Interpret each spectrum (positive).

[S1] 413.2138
{"msms": [[70.065,168,"C4H8N+"],[83.060,72,"C4H7N2+"],[84.081,111,"C5H10N+"],[93.045,55,"C5H5N2+"],[110.071,999,"C5H8N3+"],[129.102,71,"C6H13N2O+"],[176.082,61,"C9H10N3O+"],[187.108,52,"C8H15N2O3+"],[194.093,64,"C9H12N3O2+"],[221.103,42,"C10H13N4O2+"],[239.114,71,"C10H15N4O3+"],[249.098,40,"C11H13N4O3+"],[267.109,151,"C11H15N4O4+"],[413.215,412,"C17H29N6O6+ (precursor)"]]}
Result: Tentatively NCCCCC(NC(=O)C(N)Cc1cnc[nH]1)C(=O)NC(CCC(=O)O)C(=O)O or a related isomer (C17H28N6O6, [M+H]+). Class: Polypeptides. Confidence 0.55. Eluted at 0.5 min.
Structure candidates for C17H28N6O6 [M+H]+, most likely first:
- NCCCCC(NC(=O)C(N)Cc1cnc[nH]1)C(=O)NC(CCC(=O)O)C(=O)O: 0.55
- other: 0.45

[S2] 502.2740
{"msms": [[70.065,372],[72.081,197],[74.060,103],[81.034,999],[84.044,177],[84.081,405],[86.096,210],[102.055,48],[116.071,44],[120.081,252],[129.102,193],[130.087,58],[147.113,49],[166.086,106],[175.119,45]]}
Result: Small ions: 130.087 C6H12NO2+, 129.102 C6H13N2O+, 120.081 C8H10N+, 86.096 C5H12N+, 84.081 C5H10N+, 84.044 C4H6NO+, 81.034 C5H5O+, 74.060 C3H8NO+, 72.081 C4H10N+, 70.065 C4H8N+. Often a marker: 120.081 (phenylalanine immonium), 86.096 (leucine or isoleucine immonium), 84.081 (lysine or pipecolate immonium); isomers are possible. No confident formula. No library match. Eluted at 0.8 min.

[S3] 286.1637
{"msms": [[70.065,999,"C4H8N+"],[72.081,243,"C4H10N+"],[84.044,111,"C4H6NO+"],[84.081,163,"C5H10N+"],[86.096,340,"C5H12N+"],[110.071,65],[116.071,166,"C5H10NO2+"],[127.087,65],[129.102,67],[173.092,61],[175.119,53],[181.097,48],[232.140,114]]}
Result: Tentative composition C14H24NO5+. This ion alone may not settle the call. Confidence 0.63. Eluted at 1.2 min.

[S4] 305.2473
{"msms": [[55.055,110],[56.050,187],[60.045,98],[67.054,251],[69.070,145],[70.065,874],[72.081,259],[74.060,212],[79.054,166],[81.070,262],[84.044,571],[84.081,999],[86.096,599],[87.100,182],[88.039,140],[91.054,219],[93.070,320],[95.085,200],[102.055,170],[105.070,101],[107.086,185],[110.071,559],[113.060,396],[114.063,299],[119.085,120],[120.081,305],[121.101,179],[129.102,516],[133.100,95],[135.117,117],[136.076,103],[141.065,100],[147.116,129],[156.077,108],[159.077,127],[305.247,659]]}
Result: Small ions: 135.117 C10H15+, 121.101 C9H13+, 119.085 C9H11+, 113.060 C6H9O2+, 107.086 C8H11+, 105.070 C8H9+, 102.055 C4H8NO2+, 95.085 C7H11+, 93.070 C7H9+, 91.054 C7H7+, 88.039 C3H6NO2+, 86.096 C5H12N+, 84.081 C5H10N+, 84.044 C4H6NO+, 81.070 C6H9+, 79.054 C6H7+, 74.060 C3H8NO+, 72.081 C4H10N+, 70.065 C4H8N+, 69.070 C5H9+, 67.054 C5H7+, 60.045 C2H6NO+, 56.050 C3H6N+, 55.055 C4H7+. Often a marker: 91.054 (benzyl or tropylium), 86.096 (leucine or isoleucine immonium), 84.081 (lysine or pipecolate immonium); isomers are possible. No confident formula. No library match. Eluted at 1.3 min.

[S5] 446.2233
{"msms": [[56.050,129,"C3H6N+"],[70.065,947,"C4H8N+"],[71.069,143],[72.081,406,"C4H10N+"],[74.060,75,"C3H8NO+"],[83.060,103,"C4H7N2+"],[84.044,721,"C4H6NO+"],[84.081,400,"C5H10N+"],[86.096,999,"C5H12N+"],[87.055,145,"C3H7N2O+"],[88.039,102,"C3H6NO2+"],[96.044,82,"C5H6NO+"],[101.071,149,"C4H9N2O+"],[102.055,430,"C4H8NO2+"],[110.071,96,"C5H8N3+"],[129.066,75,"C5H9N2O2+"],[129.102,176,"C6H13N2O+"],[130.086,73,"C6H12NO2+"],[132.102,111,"C6H14NO2+"],[141.066,196,"C6H9N2O2+"],[143.118,101,"C7H15N2O+"],[147.113,70,"C6H15N2O2+"],[159.076,167,"C6H11N2O3+"],[169.060,78,"C7H9N2O3+"],[173.092,81,"C7H13N2O3+"],[186.087,81,"C7H12N3O3+"],[187.071,221,"C7H11N2O4+"],[201.087,79,"C8H13N2O4+"],[215.139,70,"C10H19N2O3+"],[217.118,155,"C9H17N2O4+"],[218.122,144],[243.134,85,"C11H19N2O4+"],[244.093,170,"C9H14N3O5+"],[258.109,194,"C10H16N3O5+"],[315.130,132,"C12H19N4O6+"],[428.212,93]]}
Result: C18H32N5O8+; most likely C18H31N5O8 as [M+H]+. No structure assigned. Confidence 0.90. Eluted at 1.5 min.

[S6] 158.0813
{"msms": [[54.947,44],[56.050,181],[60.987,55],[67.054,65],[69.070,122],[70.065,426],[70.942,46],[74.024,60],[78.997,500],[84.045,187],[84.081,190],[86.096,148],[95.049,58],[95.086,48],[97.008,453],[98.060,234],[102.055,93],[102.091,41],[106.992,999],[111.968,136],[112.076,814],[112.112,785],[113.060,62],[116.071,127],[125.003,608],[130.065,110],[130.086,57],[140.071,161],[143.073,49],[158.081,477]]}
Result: The ion is C7H12NO3+. Eluted at 1.6 min.

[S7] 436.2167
{"msms": [[56.050,51,"C3H6N+"],[57.070,20,"C4H9+"],[60.045,56,"C2H6NO+"],[70.065,310,"C4H8N+"],[71.086,47,"C5H11+"],[72.081,114,"C4H10N+"],[74.060,87,"C3H8NO+"],[81.033,22,"C5H5O+"],[84.044,216,"C4H6NO+"],[84.081,284,"C5H10N+"],[86.096,206,"C5H12N+"],[88.039,28,"C3H6NO2+"],[101.071,23,"C4H9N2O+"],[102.055,54,"C4H8NO2+"],[110.071,196,"C5H8N3+"],[116.070,32,"C5H10NO2+"],[120.081,48,"C8H10N+"],[126.055,24,"C6H8NO2+"],[129.102,95,"C6H13N2O+"],[136.062,49,"C5H6N5+"],[149.024,305,"C8H5O3+"],[152.056,50],[165.100,64],[167.034,28,"C8H7O4+"],[210.006,20],[215.139,44,"C10H19N2O3+"],[221.090,25],[222.121,75],[228.018,55],[233.089,95,"C7H13N4O5+"],[250.116,56],[268.127,179],[270.029,29],[293.158,102],[339.164,176],[436.217,999,"C20H30N5O6+ (precursor)"]]}
Result: C20H30N5O6+; most likely C20H29N5O6 as [M+H]+. No structure assigned. Class: Polypeptides. This scan alone may not settle the call. Confidence 0.85. Eluted at 1.6 min.
Structure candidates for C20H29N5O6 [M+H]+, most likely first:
- CC(N)C(=O)NC(C)C(=O)NC(Cc1ccccc1)C(=O)NC(CCC(N)=O)C(=O)O (in silico): 0.16
- other: 0.84

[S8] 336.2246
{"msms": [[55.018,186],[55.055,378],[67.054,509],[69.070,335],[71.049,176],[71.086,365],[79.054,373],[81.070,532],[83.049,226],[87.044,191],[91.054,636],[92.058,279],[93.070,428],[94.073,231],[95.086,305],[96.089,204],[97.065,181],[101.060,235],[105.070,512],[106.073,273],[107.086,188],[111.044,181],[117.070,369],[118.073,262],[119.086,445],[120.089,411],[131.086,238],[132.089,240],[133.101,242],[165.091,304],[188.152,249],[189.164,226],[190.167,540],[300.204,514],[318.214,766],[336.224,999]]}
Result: The ion is C20H31O4+. The selected precursor is its M+1 isotope peak. Confidence 0.98. Eluted at 2.6 min.

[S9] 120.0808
{"msms": [[56.050,329,"C3H6N+ (C5H4 lost)"],[60.045,29],[74.060,524],[84.044,23],[91.054,44,"C7H7+ (CH3N lost)"],[93.070,90,"C7H9+ (HCN lost)"],[102.055,125],[102.091,78],[103.054,475,"C8H7+ (NH3 lost)"],[120.081,999,"C8H10N+ (precursor)"]]}
Result: The ion is C8H10N+. Confidence 1.00. Eluted at 3.8 min.

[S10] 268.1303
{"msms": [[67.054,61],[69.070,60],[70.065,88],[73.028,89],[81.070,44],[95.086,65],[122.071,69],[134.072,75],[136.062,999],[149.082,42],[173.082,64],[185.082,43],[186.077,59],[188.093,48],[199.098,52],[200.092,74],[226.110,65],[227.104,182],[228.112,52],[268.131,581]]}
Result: Small ions: 173.082 C9H9N4+, 136.062 C5H6N5+, 134.072 C7H8N3+, 122.071 C6H8N3+, 95.086 C7H11+, 73.028 C3H5O2+, 70.065 C4H8N+, 69.070 C5H9+, 67.054 C5H7+. Often a marker: 136.062 (protonated adenine); isomers are possible. Candidate ion formulas, none certain: C13H14N7+ 0.27. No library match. Eluted at 5.4 min.

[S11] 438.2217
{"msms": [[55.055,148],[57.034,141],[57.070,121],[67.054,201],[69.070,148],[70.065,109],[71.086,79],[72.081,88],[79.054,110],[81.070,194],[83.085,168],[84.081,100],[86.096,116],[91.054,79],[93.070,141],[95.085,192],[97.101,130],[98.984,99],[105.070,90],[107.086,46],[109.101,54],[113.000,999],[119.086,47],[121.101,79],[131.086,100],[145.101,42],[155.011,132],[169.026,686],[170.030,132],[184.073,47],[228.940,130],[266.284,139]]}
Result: Small ions: 131.086 C10H11+, 121.101 C9H13+, 109.101 C8H13+, 105.070 C8H9+, 97.101 C7H13+, 95.085 C7H11+, 93.070 C7H9+, 91.054 C7H7+, 86.096 C5H12N+, 84.081 C5H10N+, 83.085 C6H11+, 81.070 C6H9+, 79.054 C6H7+, 72.081 C4H10N+, 71.086 C5H11+, 70.065 C4H8N+, 69.070 C5H9+, 67.054 C5H7+, 57.070 C4H9+, 57.034 C3H5O+, 55.055 C4H7+. No confident formula. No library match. Eluted at 5.7 min.

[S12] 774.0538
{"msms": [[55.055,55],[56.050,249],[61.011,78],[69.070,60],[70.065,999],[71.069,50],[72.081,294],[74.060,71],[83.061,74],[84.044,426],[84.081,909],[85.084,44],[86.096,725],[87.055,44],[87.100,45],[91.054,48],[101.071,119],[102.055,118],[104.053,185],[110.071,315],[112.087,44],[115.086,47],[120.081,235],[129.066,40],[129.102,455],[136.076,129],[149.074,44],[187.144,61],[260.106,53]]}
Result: Small ions: 136.076 C8H10NO+, 129.102 C6H13N2O+, 120.081 C8H10N+, 110.071 C5H8N3+, 102.055 C4H8NO2+, 101.071 C4H9N2O+, 86.096 C5H12N+, 84.081 C5H10N+, 84.044 C4H6NO+, 83.061 C4H7N2+, 74.060 C3H8NO+, 72.081 C4H10N+, 70.065 C4H8N+, 69.070 C5H9+, 56.050 C3H6N+, 55.055 C4H7+. Often a marker: 120.081 (phenylalanine immonium), 110.071 (histidine immonium), 86.096 (leucine or isoleucine immonium); isomers are possible. No confident formula. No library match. Eluted at 6.0 min.

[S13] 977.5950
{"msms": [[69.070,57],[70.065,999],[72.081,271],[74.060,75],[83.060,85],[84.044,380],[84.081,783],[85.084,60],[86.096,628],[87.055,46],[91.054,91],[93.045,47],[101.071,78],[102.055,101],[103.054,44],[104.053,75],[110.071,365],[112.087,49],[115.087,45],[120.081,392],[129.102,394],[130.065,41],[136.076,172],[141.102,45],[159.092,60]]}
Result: Small ions: 159.092 C10H11N2+, 136.076 C8H10NO+, 129.102 C6H13N2O+, 120.081 C8H10N+, 110.071 C5H8N3+, 102.055 C4H8NO2+, 101.071 C4H9N2O+, 91.054 C7H7+, 86.096 C5H12N+, 84.081 C5H10N+, 84.044 C4H6NO+, 83.060 C4H7N2+, 74.060 C3H8NO+, 72.081 C4H10N+, 70.065 C4H8N+, 69.070 C5H9+. Often a marker: 136.076 (tyrosine immonium), 120.081 (phenylalanine immonium), 110.071 (histidine immonium); isomers are possible. No confident formula. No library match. Eluted at 6.0 min.

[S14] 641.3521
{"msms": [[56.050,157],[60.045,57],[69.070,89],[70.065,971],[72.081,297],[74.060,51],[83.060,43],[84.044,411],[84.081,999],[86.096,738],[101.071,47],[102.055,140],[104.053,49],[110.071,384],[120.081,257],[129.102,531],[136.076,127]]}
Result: Small ions: 136.076 C8H10NO+, 129.102 C6H13N2O+, 120.081 C8H10N+, 110.071 C5H8N3+, 102.055 C4H8NO2+, 86.096 C5H12N+, 84.081 C5H10N+, 84.044 C4H6NO+, 74.060 C3H8NO+, 72.081 C4H10N+, 70.065 C4H8N+, 69.070 C5H9+, 60.045 C2H6NO+, 56.050 C3H6N+. Often a marker: 120.081 (phenylalanine immonium), 110.071 (histidine immonium), 86.096 (leucine or isoleucine immonium); isomers are possible. No confident formula. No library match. Eluted at 6.0 min.

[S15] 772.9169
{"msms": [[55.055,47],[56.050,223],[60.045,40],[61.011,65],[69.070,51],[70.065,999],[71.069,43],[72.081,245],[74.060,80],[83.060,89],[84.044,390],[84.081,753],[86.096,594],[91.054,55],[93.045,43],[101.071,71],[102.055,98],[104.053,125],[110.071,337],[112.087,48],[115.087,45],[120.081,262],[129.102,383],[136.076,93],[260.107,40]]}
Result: Small ions: 136.076 C8H10NO+, 129.102 C6H13N2O+, 120.081 C8H10N+, 110.071 C5H8N3+, 102.055 C4H8NO2+, 101.071 C4H9N2O+, 91.054 C7H7+, 86.096 C5H12N+, 84.081 C5H10N+, 84.044 C4H6NO+, 83.060 C4H7N2+, 74.060 C3H8NO+, 72.081 C4H10N+, 70.065 C4H8N+, 69.070 C5H9+, 56.050 C3H6N+. Often a marker: 120.081 (phenylalanine immonium), 110.071 (histidine immonium), 86.096 (leucine or isoleucine immonium); isomers are possible. No confident formula. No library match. Eluted at 6.1 min.

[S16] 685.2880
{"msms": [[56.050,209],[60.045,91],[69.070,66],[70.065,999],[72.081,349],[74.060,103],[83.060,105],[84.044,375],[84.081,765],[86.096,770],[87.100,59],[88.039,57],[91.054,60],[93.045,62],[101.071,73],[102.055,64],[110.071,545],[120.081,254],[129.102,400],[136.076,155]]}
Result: Small ions: 136.076 C8H10NO+, 129.102 C6H13N2O+, 120.081 C8H10N+, 110.071 C5H8N3+, 102.055 C4H8NO2+, 101.071 C4H9N2O+, 93.045 C5H5N2+, 91.054 C7H7+, 88.039 C3H6NO2+, 86.096 C5H12N+, 84.081 C5H10N+, 84.044 C4H6NO+, 83.060 C4H7N2+, 74.060 C3H8NO+, 72.081 C4H10N+, 70.065 C4H8N+, 69.070 C5H9+, 60.045 C2H6NO+, 56.050 C3H6N+. Often a marker: 136.076 (tyrosine immonium), 120.081 (phenylalanine immonium), 110.071 (histidine immonium); isomers are possible. Candidate ion formulas, none certain: C25H45N6O16+ 0.13. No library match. Eluted at 6.1 min.

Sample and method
Sample origin: Mus musculus
Acquired on: Q Exactive
Study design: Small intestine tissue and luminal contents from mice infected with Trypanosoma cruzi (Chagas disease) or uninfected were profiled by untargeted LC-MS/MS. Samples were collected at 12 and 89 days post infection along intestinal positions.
Health: healthy
Material: small intestine tissue
Setting: jejunum
Time: 89 days post infection
Distance from anus: 25 cm
Treatment: uninfected control
Method: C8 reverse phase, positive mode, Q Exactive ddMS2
Project: Mice GIMap Small-Intestine Positive
Accession: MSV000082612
